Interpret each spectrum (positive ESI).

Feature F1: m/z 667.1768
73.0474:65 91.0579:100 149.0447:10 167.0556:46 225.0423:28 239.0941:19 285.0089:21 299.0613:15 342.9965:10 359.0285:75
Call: Reads as siloxane background ion. Confidence 0.95. It comes off at 9 s.

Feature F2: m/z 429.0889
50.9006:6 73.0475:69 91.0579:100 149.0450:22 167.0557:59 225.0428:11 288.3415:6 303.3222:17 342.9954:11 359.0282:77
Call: Reads as siloxane background ion. Confidence 0.95. It comes off at 16 s.

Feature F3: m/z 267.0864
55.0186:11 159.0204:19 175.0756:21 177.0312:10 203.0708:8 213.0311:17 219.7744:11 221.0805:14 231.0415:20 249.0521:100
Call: C13H15O6+; most likely C13H14O6 as [M+H]+. No structure assigned. Some main peaks are unassigned, so the spectrum may be mixed. It comes off at 27 s.

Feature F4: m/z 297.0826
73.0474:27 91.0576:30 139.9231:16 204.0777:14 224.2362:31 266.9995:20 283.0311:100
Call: Probably not a sample metabolite as such: iron adduct ion, FeC10H25O4S+. Confidence 0.68. It comes off at 27 s.

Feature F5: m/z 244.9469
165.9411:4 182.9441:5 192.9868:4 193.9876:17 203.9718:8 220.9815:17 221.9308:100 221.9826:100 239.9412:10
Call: Reads as inorganic or metal-containing ion. Confidence 0.80. It comes off at 32 s.

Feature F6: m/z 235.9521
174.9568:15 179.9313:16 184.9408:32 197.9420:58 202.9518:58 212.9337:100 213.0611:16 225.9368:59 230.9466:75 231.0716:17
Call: Reads as inorganic or metal-containing ion. Confidence 0.80. It comes off at 32 s.

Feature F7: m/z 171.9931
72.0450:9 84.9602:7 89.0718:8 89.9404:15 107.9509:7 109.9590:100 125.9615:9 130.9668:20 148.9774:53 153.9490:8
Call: Reads as inorganic or metal-containing ion. Confidence 0.80. It comes off at 33 s.

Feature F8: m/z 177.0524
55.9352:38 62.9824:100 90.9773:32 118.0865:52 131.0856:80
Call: Composition C8H10NaO3+; not identified further. This ion alone may not settle the call. It comes off at 34 s.

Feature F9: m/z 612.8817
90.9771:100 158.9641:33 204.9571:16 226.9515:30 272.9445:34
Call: Reads as inorganic or metal-containing ion. Confidence 0.80. It comes off at 34 s.

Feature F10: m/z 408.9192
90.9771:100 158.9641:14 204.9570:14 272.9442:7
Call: Reads as inorganic or metal-containing ion. Confidence 0.80. It comes off at 34 s.

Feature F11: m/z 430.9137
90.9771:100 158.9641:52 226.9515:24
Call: Probably not a sample metabolite as such: salt cluster ion, C6H6O12Na7+. Confidence 0.84. It comes off at 35 s.

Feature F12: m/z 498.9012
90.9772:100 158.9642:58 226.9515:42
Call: Probably not a sample metabolite as such: salt cluster ion, C7H3O10F6Na6+. Confidence 0.96. It comes off at 35 s.

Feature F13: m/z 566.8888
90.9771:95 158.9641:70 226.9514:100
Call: Reads as inorganic or metal-containing ion. Confidence 0.80. It comes off at 35 s.

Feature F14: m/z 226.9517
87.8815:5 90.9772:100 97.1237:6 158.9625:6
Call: Reads as inorganic or metal-containing ion. Confidence 0.65. It comes off at 37 s.

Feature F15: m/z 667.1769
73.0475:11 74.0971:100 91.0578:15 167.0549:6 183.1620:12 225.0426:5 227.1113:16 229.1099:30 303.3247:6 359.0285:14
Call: Reads as siloxane background ion. This scan alone may not settle the call. Confidence 0.93. It comes off at 46 s.

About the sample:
Instrument: Q Exactive
Study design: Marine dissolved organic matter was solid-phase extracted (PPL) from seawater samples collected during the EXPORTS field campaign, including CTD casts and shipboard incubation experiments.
Sample: method: LC-MS/MS positive mode, Q Exactive; run type: blank
Study: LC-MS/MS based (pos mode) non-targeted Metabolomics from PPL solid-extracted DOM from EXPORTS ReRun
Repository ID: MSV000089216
